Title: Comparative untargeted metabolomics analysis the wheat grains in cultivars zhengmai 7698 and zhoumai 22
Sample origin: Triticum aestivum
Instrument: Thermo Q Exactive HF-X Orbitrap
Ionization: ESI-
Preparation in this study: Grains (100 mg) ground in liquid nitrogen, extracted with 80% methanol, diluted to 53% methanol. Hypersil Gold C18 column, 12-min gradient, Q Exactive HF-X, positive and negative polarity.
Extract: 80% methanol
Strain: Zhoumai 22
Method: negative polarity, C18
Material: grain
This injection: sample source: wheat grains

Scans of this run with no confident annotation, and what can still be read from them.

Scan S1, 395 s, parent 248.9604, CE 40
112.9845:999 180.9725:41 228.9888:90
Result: Likely salt cluster ion: C4O4F6Na-.

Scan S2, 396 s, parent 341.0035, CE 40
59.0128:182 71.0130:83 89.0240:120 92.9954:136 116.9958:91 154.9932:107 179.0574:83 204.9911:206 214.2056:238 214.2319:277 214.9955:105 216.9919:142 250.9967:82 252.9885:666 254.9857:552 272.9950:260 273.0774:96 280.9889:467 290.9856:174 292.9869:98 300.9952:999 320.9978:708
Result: No formula scored well. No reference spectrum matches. The spectrum may be mixed.

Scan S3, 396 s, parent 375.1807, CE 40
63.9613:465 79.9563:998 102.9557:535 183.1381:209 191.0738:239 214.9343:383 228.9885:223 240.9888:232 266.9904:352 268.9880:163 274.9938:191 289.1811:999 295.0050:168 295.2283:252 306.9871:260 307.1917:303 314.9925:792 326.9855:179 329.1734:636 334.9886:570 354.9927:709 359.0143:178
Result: Neutral losses: CH2O2 to 329.1734. No formula scored well. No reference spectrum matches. The spectrum may be mixed.

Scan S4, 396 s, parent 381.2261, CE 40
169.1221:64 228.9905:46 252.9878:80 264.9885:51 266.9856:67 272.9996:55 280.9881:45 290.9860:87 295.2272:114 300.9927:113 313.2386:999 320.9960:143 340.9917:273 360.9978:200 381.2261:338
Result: Ion formula probably C19H34NaO6-. Another ion of the same compound would help confirm this. The spectrum may be mixed.

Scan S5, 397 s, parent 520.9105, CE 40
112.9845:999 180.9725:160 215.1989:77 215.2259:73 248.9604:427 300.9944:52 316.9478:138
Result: Likely inorganic or metal-containing ion.

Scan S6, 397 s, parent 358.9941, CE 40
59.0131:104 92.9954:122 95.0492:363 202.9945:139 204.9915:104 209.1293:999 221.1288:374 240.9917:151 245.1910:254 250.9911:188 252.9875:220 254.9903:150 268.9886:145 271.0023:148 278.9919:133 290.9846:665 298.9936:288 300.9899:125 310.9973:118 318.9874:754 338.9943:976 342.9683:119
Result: No formula scored well. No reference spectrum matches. The spectrum may be mixed.

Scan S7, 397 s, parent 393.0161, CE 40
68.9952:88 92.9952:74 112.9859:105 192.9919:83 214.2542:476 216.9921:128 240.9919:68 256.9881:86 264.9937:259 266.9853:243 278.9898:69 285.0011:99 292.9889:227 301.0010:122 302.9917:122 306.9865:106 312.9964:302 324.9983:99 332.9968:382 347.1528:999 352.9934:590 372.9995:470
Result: Likely metal adduct ion. The spectrum may be mixed.

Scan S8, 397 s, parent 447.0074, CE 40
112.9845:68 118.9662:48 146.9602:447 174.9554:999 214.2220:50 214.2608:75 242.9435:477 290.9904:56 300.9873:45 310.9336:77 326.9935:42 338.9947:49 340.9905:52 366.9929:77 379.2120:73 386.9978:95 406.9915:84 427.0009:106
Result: Likely inorganic or metal-containing ion. The spectrum may be mixed.

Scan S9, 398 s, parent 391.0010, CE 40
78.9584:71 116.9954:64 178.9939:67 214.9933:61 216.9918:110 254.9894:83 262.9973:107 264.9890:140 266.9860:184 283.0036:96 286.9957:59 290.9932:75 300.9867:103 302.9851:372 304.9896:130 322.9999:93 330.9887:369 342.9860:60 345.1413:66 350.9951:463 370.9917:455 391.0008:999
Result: Likely metal adduct ion.

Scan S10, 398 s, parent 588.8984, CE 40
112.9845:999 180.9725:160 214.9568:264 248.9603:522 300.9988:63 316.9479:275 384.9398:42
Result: Likely inorganic or metal-containing ion.

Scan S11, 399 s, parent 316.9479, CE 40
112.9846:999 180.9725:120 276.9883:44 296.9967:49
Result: Likely salt cluster ion: C5HO6F6Na2-.

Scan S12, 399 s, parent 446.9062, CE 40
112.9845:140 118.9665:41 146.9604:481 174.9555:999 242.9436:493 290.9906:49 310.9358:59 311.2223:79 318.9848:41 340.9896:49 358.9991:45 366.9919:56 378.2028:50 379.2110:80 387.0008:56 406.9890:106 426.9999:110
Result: Likely inorganic or metal-containing ion. The spectrum may be mixed.

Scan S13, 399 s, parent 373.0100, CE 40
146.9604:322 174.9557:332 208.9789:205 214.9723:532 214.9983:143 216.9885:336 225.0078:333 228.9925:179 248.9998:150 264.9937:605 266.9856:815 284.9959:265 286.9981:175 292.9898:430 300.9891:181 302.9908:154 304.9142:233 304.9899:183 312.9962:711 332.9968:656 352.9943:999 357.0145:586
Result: No formula scored well. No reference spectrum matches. The spectrum may be mixed.

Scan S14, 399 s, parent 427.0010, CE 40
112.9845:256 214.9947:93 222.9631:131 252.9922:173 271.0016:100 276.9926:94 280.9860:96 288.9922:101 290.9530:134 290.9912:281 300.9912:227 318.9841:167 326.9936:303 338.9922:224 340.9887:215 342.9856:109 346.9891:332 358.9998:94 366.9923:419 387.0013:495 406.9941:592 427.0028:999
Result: Likely metal adduct ion. The spectrum may be mixed.

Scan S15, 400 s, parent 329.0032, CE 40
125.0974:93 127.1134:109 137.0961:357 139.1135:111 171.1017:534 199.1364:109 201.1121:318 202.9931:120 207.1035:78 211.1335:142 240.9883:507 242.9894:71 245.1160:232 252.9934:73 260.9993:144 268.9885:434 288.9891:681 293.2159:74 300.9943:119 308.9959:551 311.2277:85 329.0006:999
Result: Neutral losses: HF to 308.9959. No formula scored well. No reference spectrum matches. The spectrum may be mixed.

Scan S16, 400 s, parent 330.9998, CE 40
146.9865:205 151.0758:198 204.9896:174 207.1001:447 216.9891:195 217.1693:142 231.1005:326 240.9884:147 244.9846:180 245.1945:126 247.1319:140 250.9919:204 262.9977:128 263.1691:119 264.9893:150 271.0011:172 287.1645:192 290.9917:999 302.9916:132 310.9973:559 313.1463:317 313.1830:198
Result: No formula scored well. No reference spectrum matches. The spectrum may be mixed.

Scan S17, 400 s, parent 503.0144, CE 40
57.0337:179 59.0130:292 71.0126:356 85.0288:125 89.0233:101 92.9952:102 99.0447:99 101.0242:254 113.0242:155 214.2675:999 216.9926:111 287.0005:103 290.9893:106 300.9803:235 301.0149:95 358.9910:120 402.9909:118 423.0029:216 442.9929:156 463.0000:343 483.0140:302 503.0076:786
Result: No formula scored well. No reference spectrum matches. The spectrum may be mixed.

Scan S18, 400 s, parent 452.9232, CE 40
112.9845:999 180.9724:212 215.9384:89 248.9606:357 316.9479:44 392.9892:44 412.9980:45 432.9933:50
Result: Likely inorganic or metal-containing ion.

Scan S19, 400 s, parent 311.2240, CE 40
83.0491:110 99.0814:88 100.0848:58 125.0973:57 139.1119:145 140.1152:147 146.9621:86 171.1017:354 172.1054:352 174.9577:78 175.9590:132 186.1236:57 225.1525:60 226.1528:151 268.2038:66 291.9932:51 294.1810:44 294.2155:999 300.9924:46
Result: Ion formula C18H31O4-; adduct and structure open. This scan alone may not settle the call. Some main peaks are unassigned, so the spectrum may be mixed.

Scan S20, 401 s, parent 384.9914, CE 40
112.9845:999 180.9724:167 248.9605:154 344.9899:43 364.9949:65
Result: Likely inorganic or metal-containing ion. The spectrum may be mixed.

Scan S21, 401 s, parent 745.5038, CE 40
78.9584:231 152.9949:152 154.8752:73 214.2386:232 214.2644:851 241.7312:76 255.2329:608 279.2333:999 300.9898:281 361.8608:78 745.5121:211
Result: Ion formula C40H74O10P-; adduct and structure open.

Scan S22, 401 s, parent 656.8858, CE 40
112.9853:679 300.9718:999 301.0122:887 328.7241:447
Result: Likely inorganic or metal-containing ion.
